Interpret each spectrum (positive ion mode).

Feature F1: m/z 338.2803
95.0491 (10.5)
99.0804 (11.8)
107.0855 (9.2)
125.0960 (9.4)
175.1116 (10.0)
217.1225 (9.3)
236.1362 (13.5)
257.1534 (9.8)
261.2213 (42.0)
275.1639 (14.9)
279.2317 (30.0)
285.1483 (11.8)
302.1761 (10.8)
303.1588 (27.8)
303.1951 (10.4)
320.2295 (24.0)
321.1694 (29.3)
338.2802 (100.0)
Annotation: By mass alone: 125.0960 C8H13O+, 107.0855 C8H11+, 99.0804 C6H11O+, 95.0491 C6H7O+. Formula: undetermined. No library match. Observed at 7.5 min.

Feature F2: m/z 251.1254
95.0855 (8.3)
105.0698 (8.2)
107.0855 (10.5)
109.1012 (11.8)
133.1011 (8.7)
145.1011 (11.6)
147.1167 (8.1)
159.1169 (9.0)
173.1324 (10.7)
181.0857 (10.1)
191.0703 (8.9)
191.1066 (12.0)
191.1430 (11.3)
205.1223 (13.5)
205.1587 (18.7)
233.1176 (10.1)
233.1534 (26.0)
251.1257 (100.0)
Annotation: Likely formula C12H20O4 ([M+Na]+, ion C12H20NaO4+). Confidence 0.86. Observed at 7.5 min.
Assigned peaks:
251.1257 precursor
191.1066 C12H15O2+
181.0857 C10H13O3+
159.1169 C12H15+
147.1167 C11H15+
145.1011 C11H13+
109.1012 C8H13+
107.0855 C8H11+
105.0698 C8H9+
95.0855 C7H11+

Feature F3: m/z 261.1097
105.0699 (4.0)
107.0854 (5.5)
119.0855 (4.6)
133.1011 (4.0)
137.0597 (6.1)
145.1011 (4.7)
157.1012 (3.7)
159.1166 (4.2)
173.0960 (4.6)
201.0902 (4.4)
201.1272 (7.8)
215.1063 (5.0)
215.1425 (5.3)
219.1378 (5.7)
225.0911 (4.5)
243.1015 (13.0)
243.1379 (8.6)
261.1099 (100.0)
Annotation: Likely formula C13H18O4 ([M+Na]+, ion C13H18NaO4+). A better scan would help confirm this. Confidence 0.83. Observed at 7.6 min.
Assigned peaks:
261.1099 precursor
201.0902 C13H13O2+
173.0960 C12H13O+
159.1166 C12H15+
157.1012 C12H13+
145.1011 C11H13+
137.0597 C8H9O2+
119.0855 C9H11+
107.0854 C8H11+
105.0699 C8H9+

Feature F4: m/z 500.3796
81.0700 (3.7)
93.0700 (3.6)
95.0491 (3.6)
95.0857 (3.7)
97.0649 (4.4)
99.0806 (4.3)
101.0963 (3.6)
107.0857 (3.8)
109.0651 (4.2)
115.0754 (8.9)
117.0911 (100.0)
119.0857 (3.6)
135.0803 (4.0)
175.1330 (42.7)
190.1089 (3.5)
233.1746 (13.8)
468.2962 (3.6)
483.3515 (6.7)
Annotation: [M+NH4]+ of C24H50O9, probably PPG (8), CC(O)COC(C)COC(C)COC(C)COC(C)COC(C)COC(C)COC(C)CO. Confidence 0.74. Observed at 7.7 min.
Assigned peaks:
483.3515 C24H51O9+
233.1746 C12H25O4+
175.1330 C9H19O3+
135.0803 C9H11O+
117.0911 C6H13O2+
115.0754 C6H11O2+
109.0651 C7H9O+
99.0806 C6H11O+
97.0649 C6H9O+
Possible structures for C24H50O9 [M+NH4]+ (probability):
0.74 PPG (8), CC(O)COC(C)COC(C)COC(C)COC(C)COC(C)COC(C)COC(C)CO
0.05 OCCCOCCCOCCCOCCCOCCCOCCCOCCCOCCCO
0.04 CC(O)COC(C)COC(C)COC(C)COCC(C)OCC(C)OCC(C)OCC(C)O
0.17 other

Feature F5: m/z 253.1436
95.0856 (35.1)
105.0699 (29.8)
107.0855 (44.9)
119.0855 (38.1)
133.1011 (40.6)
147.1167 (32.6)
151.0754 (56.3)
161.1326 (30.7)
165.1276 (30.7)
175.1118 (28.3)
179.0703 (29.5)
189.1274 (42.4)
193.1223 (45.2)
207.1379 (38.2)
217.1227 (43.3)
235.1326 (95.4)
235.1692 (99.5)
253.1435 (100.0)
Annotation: Likely formula C14H20O4 ([M+H]+, ion C14H21O4+). Confidence 0.75. Observed at 7.7 min.
Assigned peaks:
253.1435 precursor
235.1326 C14H19O3+
217.1227 C14H17O2+
207.1379 C13H19O2+
193.1223 C12H17O2+
189.1274 C13H17O+
179.0703 C10H11O3+
175.1118 C12H15O+
165.1276 C11H17O+
161.1326 C12H17+
151.0754 C9H11O2+
147.1167 C11H15+
119.0855 C9H11+
107.0855 C8H11+
105.0699 C8H9+
95.0856 C7H11+

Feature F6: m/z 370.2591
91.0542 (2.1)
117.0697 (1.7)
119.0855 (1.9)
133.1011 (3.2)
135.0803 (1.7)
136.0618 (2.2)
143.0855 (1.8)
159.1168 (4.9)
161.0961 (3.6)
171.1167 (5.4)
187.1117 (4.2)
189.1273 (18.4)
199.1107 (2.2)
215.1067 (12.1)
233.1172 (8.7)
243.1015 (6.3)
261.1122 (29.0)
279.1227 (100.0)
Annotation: Likely formula C20H32O5 ([M+NH4]+, ion C20H36NO5+). Much of the strong signal is not assigned to this ion. Observed at 7.8 min.

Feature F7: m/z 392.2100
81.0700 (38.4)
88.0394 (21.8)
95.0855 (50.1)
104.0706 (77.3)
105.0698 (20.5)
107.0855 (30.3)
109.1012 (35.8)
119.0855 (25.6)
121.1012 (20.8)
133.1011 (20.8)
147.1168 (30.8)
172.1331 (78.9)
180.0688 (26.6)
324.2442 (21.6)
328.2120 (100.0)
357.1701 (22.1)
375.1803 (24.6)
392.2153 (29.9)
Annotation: Likely formula C18H33NO6S ([M+H]+, ion C18H34NO6S+). A better scan would help confirm this. Confidence 0.72. Observed at 7.8 min.
Assigned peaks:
328.2120 C17H30NO5+
180.0688 C6H14NO3S+
172.1331 C9H18NO2+
147.1168 C11H15+
119.0855 C9H11+
109.1012 C8H13+
107.0855 C8H11+
105.0698 C8H9+
104.0706 C4H10NO2+
95.0855 C7H11+
88.0394 C3H6NO2+
81.0700 C6H9+

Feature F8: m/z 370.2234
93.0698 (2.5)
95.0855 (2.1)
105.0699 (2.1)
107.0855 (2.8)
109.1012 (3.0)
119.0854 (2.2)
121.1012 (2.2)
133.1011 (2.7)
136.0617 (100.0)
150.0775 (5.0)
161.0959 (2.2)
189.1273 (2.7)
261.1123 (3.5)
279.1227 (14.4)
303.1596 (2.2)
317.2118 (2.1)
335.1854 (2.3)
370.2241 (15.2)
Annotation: Ion formula probably C19H32NO6+. Another ion of the same compound would help confirm this. Observed at 7.8 min.

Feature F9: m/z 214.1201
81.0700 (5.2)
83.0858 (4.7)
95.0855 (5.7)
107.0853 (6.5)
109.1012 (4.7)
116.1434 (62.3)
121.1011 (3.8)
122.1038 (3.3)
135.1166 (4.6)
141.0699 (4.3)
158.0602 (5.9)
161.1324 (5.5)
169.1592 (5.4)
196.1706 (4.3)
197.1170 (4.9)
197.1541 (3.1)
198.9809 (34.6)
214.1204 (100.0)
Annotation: Composition C12H17NNaO+; not identified further. Another ion of the same compound would help confirm this. Observed at 7.9 min.

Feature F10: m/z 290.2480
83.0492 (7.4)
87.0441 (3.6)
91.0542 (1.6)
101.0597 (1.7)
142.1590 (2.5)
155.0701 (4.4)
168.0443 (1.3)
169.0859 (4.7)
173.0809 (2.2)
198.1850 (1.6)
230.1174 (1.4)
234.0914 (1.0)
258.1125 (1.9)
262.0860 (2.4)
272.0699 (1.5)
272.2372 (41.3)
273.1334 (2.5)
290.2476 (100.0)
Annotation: [M+H]+ of C19H31NO; a weak lead is Preubetain B, CCCCCCCC1CC(O)C(Cc2ccccc2)N1C or something close to it. Confidence 0.52. Observed at 8.0 min.
Assigned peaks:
290.2476 precursor
272.2372 C19H30N+
142.1590 C9H20N+
83.0492 C5H7O+
Possible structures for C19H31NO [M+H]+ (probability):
0.37 Preubetain B, CCCCCCCC1CC(O)C(Cc2ccccc2)N1C
0.63 other

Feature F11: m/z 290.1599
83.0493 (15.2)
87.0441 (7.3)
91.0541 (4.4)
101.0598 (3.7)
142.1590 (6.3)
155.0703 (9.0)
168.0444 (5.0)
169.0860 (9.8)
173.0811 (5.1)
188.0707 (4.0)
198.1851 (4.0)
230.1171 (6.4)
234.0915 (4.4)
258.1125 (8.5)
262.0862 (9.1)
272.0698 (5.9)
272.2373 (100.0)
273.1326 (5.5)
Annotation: Ion formula probably C13H24NO6+. The call may need more than this one scan. Observed at 8.0 min.

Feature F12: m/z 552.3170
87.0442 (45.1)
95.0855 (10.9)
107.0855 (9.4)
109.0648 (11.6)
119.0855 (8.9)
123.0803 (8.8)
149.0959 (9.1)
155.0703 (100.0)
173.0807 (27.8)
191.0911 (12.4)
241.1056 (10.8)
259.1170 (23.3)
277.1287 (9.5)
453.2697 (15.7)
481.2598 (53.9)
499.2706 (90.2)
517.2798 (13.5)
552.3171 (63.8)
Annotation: Likely formula C29H42O9 ([M+NH4]+, ion C29H46NO9+). Confidence 0.79. Observed at 8.1 min.
Assigned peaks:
552.3171 precursor
517.2798 C29H41O8+
277.1287 C12H21O7+
259.1170 C12H19O6+
191.0911 C8H15O5+
173.0807 C8H13O4+
155.0703 C8H11O3+
149.0959 C10H13O+
123.0803 C8H11O+
119.0855 C9H11+
109.0648 C7H9O+
107.0855 C8H11+
95.0855 C7H11+
87.0442 C4H7O2+
Possible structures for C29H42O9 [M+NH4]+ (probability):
0.10 Micrandilactone C, CC1=CC(C(O)C(C)C2CC(O)C3(O)C4CCC5C(C)(C)OC6CC(=O)OC65CC4(O)CCC23C)OC1=O
0.90 other

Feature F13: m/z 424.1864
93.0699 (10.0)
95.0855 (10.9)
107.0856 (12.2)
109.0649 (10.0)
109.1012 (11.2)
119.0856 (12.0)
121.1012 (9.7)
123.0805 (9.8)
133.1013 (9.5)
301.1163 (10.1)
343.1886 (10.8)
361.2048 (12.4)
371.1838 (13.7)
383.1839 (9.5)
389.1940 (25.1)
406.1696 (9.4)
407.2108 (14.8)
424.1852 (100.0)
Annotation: By mass alone: 123.0805 C8H11O+, 119.0856 C9H11+, 109.1012 C8H13+, 109.0649 C7H9O+, 107.0856 C8H11+, 95.0855 C7H11+, 93.0699 C7H9+. Formula: undetermined. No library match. Observed at 8.1 min.

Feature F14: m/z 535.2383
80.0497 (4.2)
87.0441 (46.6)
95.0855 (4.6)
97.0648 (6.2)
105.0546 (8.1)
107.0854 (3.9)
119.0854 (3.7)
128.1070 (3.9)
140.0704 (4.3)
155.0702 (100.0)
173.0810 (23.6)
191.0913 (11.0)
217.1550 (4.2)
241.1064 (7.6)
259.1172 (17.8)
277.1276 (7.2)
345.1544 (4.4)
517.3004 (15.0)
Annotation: [M+H]+ of C24H38O13, probably CC(O)CC(=O)OC(C)CC(=O)OC(C)CC(=O)OC(C)CC(=O)OC(C)CC(=O)OC(C)CC(=O)O. Confidence 0.72. Observed at 8.1 min.
Assigned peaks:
345.1544 C16H25O8+
277.1276 C12H21O7+
259.1172 C12H19O6+
241.1064 C12H17O5+
191.0913 C8H15O5+
173.0810 C8H13O4+
155.0702 C8H11O3+
105.0546 C4H9O3+
97.0648 C6H9O+
95.0855 C7H11+
87.0441 C4H7O2+
Possible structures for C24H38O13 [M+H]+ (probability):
0.72 CC(O)CC(=O)OC(C)CC(=O)OC(C)CC(=O)OC(C)CC(=O)OC(C)CC(=O)OC(C)CC(=O)O
0.28 other

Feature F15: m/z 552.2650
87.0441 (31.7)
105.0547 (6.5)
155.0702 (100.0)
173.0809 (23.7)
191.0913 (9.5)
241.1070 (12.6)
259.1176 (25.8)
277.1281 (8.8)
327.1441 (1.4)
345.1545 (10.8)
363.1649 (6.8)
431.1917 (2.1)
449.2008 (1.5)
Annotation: [M+NH4]+ of C24H38O13, probably CC(O)CC(=O)OC(C)CC(=O)OC(C)CC(=O)OC(C)CC(=O)OC(C)CC(=O)OC(C)CC(=O)O. Confidence 0.76. Observed at 8.1 min.
Assigned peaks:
363.1649 C16H27O9+
345.1545 C16H25O8+
277.1281 C12H21O7+
259.1176 C12H19O6+
241.1070 C12H17O5+
191.0913 C8H15O5+
173.0809 C8H13O4+
155.0702 C8H11O3+
105.0547 C4H9O3+
87.0441 C4H7O2+
Possible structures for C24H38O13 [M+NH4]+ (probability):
0.76 CC(O)CC(=O)OC(C)CC(=O)OC(C)CC(=O)OC(C)CC(=O)OC(C)CC(=O)OC(C)CC(=O)O
0.24 other

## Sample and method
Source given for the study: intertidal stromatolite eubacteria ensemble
Instrument: Q Exactive
Method: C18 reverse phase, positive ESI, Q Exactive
Site: S8
Material: pool water (dissolved organic matter)
Setting: stromatolite barrage pool
Dataset: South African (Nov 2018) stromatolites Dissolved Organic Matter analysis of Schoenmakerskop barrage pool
